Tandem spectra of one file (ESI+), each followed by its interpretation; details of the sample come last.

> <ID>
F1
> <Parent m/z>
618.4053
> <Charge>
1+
[83.085,19] [C6H11+],
[87.044,9] [C4H7O2+],
[89.059,43] [C4H9O2+],
[103.039,8] [C4H7O3+],
[111.080,26] [C7H11O+],
[115.075,20] [C6H11O2+],
[117.054,76] [C5H9O3+],
[129.091,13] [C7H13O2+],
[131.070,10] [C6H11O3+],
[133.085,47] [C6H13O3+],
[143.106,30] [C8H15O2+],
[155.106,30] [C9H15O2+],
[156.101,16] [C8H14NO2+],
[161.080,9] [C7H13O4+],
[177.112,7] [C8H17O4+],
[184.073,16] [C9H12O4+•],
[472.361,71] [C26H50NO6+],
[490.372,100] [C26H52NO7+]
END
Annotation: Ion formula probably C28H60NO13+. Class: Carboxylic acids and derivatives. (p = 0.58). tR 391 s.

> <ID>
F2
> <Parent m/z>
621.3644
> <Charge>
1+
[285.159,1],
[313.190,2],
[314.198,6],
[339.170,3],
[371.195,43] [C21H27N2O4+],
[372.203,100] [C21H28N2O4+•],
[373.202,6],
[438.274,2],
[496.279,23] [C28H38N3O5+],
[497.287,14] [C30H41O6+],
[498.291,1],
[621.368,12] [C35H49N4O6+ (precursor)]
END
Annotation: C35H49N4O6+; most likely C35H48N4O6 as [M+H]+. No structure assigned. Class: Tetrapyrroles and derivatives. (p = 0.83). tR 404 s.
Structure candidates for C35H48N4O6 [M+H]+, most likely first: CCC1=C(C)C(Cc2[nH]c(C=C3N=C(CC4NC(=O)C(C)C4CC)C(C)=C3CCC(=O)OC)c(CCC(=O)OC)c2C)NC1=O (in silico) 18%; other 82%

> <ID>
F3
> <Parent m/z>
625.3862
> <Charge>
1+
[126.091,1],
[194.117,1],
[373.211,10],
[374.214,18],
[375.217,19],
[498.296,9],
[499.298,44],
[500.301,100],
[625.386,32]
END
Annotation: Ion formula probably C35H51N4O6+. The selected precursor is its M+2 isotope peak. (p = 0.60). tR 408 s.

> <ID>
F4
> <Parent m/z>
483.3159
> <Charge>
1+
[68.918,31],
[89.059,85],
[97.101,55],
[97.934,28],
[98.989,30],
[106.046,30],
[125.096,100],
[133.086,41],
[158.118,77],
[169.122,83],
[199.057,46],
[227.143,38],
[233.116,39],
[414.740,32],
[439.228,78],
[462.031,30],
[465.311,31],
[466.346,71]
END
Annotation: Composition C23H47O10+; not identified further. Another ion of the same compound would help confirm this. tR 411 s.

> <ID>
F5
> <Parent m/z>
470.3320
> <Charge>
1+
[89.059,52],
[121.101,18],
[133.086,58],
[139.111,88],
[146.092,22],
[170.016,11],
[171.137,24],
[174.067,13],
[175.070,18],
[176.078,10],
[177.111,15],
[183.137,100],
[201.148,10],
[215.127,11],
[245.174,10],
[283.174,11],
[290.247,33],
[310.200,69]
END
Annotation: Candidate ion formulas, none certain: C22H48NO9+, score 0.32. Small ions: 171.137 C10H19O2+, 146.092 C5H12N3O2+, 139.111 C9H15O+, 133.086 C6H13O3+, 121.101 C9H13+, 89.059 C4H9O2+. Possible markers: 133.086 (polyethylene glycol unit), 89.059 (polyethylene glycol unit). tR 447 s.

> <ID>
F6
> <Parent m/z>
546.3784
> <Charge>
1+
[100.111,1] [C6H14N+],
[144.101,2] [C7H14NO2+],
[236.148,4] [C10H22NO5+],
[528.363,1],
[546.377,100] [C32H52NO6+ (precursor)]
END
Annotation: Probably LDGTS 22:6, C32H51NO6, as [M+H]+. (p = 0.75). tR 541 s.

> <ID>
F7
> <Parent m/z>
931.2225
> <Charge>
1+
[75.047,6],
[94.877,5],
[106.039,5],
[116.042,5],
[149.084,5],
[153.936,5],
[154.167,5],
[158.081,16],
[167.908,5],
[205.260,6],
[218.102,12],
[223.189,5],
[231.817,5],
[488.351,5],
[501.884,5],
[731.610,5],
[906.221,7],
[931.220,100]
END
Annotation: Small ions: 158.081 C7H12NO3+. tR 791 s.

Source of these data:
Source given for the study: environmental samples
MS platform: LTQ Orbitrap Elite
Preparation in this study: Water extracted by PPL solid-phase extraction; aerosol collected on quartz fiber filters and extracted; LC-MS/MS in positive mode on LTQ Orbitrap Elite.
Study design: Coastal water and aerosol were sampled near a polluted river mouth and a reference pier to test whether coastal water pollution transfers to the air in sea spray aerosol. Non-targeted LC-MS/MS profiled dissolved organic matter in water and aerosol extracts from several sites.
Latitude and longitude as deposited: 32.58 N, 117.14 W
Material: seawater or river water
Method: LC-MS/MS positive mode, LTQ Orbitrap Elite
Site: Imperial Beach
Setting: pier ocean water
Extract: PPL solid-phase extraction
Project: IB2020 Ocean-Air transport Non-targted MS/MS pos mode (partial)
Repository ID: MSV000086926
